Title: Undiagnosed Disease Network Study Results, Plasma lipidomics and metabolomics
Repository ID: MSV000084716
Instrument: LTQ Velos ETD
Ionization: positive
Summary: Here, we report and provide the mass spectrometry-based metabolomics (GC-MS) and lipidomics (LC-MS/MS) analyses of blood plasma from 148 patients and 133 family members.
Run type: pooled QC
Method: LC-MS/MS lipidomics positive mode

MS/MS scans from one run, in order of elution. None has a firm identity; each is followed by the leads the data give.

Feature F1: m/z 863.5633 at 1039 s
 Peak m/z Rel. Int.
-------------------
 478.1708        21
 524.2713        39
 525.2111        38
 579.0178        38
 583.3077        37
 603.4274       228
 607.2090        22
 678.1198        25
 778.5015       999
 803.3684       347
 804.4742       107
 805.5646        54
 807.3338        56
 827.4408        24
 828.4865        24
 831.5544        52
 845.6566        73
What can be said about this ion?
C45H84O13P+; most likely C45H83O13P as [M+H]+. No structure assigned. This scan alone may not settle the call. Estimated probability 0.71.
Peaks: m/z 778.5015 C40H75O12P+•

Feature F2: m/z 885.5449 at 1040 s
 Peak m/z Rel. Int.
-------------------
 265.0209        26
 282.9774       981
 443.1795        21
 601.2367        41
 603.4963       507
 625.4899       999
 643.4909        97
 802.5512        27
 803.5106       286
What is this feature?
C45H83NaO13P+; most likely C45H83O13P as [M+Na]+. No structure assigned. This scan alone may not settle the call. Estimated probability 0.71.
Peaks: m/z 601.2367 C26H43NaO12P+ | m/z 625.4899 C33H69O10+

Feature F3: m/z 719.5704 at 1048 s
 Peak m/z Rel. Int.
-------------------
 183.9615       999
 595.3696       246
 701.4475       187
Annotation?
Tentative composition C39H80N2O7P+. This scan alone may not settle the call. Much of the strong signal is not assigned to this ion.

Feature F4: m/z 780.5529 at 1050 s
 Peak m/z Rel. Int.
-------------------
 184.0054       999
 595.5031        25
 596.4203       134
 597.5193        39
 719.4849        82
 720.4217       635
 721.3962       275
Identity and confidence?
Tentative composition C44H79NO8P+.

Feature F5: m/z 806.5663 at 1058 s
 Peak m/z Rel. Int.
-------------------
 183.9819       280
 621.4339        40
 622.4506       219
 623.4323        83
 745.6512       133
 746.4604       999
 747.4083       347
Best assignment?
Tentative composition C46H81NO8P+. Much of the strong signal is not assigned to this ion.

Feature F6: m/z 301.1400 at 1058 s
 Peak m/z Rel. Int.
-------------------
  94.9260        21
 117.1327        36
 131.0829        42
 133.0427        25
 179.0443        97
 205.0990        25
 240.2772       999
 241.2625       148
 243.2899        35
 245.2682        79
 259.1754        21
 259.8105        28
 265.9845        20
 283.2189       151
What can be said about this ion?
Composition C16H22NaO4+; not identified further. Another ion of the same compound would help confirm this. Much of the strong signal is not assigned to this ion.

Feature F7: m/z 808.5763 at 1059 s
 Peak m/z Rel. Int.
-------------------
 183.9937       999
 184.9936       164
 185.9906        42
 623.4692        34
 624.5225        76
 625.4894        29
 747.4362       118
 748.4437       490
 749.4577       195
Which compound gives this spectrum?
Likely the lipid PC 38:6 (C46H80NO8P, [M+H]+). The selected precursor is its M+2 isotope peak. Estimated probability 0.72.

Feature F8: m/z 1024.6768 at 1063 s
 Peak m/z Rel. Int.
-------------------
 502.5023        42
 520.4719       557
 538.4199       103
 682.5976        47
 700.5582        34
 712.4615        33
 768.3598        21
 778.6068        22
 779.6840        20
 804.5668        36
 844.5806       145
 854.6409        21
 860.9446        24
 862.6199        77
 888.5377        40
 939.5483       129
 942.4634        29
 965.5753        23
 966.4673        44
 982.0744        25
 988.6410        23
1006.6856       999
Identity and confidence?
Tentative composition C52H98NO18+. This scan alone may not settle the call. Much of the strong signal is not assigned to this ion.

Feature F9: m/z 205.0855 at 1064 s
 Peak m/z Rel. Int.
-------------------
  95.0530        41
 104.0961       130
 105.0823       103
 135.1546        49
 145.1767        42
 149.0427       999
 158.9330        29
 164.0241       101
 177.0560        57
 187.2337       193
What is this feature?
Tentative composition C12H13O3+. This scan alone may not settle the call. Much of the strong signal is not assigned to this ion.

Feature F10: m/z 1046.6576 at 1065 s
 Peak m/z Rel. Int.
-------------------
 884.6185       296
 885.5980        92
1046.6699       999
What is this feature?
Tentatively iGb3Cer d18:1/16:0, CCCCCCCCCCCCCC=CC(O)C(COC1OC(CO)C(OC2OC(CO)C(O)C(OC3OC(CO)C(O)C(O)C3O)C2O)C(O)C1O)NC(=O)CCCCCCCCCCCCCCC or a related isomer (C52H97NO18, [M+Na]+). Estimated probability 0.51.
Structure candidates for C52H97NO18 [M+Na]+, most likely first: 0.11 CCCCCCCCCCCCCC=CC(O)C(COC1OC(CO)C(OC2OC(CO)C(OC3OC(CO)C(O)C(O)C3O)C(O)C2O)C(O)C1O)NC(=O)CCCCCCCCCCCCCCC | 0.07 iGb3Cer d18:1/16:0, CCCCCCCCCCCCCC=CC(O)C(COC1OC(CO)C(OC2OC(CO)C(O)C(OC3OC(CO)C(O)C(O)C3O)C2O)C(O)C1O)NC(=O)CCCCCCCCCCCCCCC | 0.82 not listed

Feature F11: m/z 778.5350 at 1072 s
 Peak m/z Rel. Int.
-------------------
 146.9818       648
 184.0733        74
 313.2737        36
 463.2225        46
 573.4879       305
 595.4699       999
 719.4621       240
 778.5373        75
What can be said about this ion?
Tentative composition C42H78NNaO8P+. Likely class: Glycerophospholipids. Estimated probability 0.51.
Peaks: m/z 146.9818 C2H5NaO4P+ | m/z 463.2225 C23H37NaO6P+ | m/z 573.4879 C37H65O4+ | m/z 719.4621 C39H69NaO8P+ | m/z 778.5373 C42H78NNaO8P+ precursor

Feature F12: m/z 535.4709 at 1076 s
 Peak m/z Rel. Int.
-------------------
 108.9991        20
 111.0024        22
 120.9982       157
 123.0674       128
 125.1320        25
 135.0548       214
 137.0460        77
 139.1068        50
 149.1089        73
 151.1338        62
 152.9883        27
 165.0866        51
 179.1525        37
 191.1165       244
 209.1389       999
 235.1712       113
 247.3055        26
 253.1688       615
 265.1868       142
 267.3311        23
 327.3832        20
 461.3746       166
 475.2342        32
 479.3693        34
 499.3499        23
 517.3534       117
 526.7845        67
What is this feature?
Composition C34H63O4+; not identified further. This scan alone may not settle the call. Much of the strong signal is not assigned to this ion.

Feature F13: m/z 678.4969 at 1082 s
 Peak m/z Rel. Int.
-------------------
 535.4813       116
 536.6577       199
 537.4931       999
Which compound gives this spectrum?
Likely inorganic or metal-containing ion. This scan alone may not settle the call. Estimated probability 0.77.

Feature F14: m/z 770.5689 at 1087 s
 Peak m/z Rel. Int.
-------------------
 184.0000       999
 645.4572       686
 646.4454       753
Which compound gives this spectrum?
C43H81NO8P+; most likely C43H80NO8P as [M+H]+. No structure assigned. Likely class: Glycerophospholipids. Estimated probability 0.85.
Peaks: m/z 184.0000 C3H7NO6P+ | m/z 646.4454 C34H65NO8P+

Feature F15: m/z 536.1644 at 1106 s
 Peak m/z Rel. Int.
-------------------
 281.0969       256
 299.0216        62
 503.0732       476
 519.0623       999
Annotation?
Likely siloxane background ion. This scan alone may not settle the call. Estimated probability 0.93.

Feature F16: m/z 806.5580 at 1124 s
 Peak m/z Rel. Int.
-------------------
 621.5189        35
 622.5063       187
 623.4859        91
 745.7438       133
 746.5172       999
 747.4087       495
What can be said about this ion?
Tentative composition C44H80NNaO8P+. The selected precursor is its M+2 isotope peak.

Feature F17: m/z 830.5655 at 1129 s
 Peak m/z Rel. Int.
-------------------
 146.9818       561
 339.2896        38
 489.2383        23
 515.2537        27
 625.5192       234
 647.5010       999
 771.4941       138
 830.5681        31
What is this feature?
C46H82NNaO8P+; most likely C46H82NO8P as [M+Na]+. No structure assigned. Likely class: Glycerophospholipids. Estimated probability 0.78.
Peaks: m/z 146.9818 C2H5NaO4P+ | m/z 771.4941 C43H73NaO8P+ | m/z 830.5681 C46H82NNaO8P+ precursor

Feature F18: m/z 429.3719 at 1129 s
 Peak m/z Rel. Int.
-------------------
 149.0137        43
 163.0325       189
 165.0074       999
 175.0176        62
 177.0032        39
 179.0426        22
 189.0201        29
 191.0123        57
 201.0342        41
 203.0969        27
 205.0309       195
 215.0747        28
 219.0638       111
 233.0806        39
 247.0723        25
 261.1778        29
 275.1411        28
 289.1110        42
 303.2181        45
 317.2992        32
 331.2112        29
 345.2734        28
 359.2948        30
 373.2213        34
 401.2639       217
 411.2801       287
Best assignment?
Composition C29H49O2+; not identified further. This scan alone may not settle the call. Much of the strong signal is not assigned to this ion.

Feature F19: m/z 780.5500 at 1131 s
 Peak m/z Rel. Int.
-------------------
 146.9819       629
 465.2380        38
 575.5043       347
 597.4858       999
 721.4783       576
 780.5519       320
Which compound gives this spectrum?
C42H80NNaO8P+; most likely C42H80NO8P as [M+Na]+. No structure assigned. Likely class: Glycerophospholipids. Estimated probability 0.83.
Peaks: m/z 146.9819 C2H5NaO4P+ | m/z 575.5043 C37H67O4+ | m/z 721.4783 C39H71NaO8P+ | m/z 780.5519 C42H80NNaO8P+ precursor
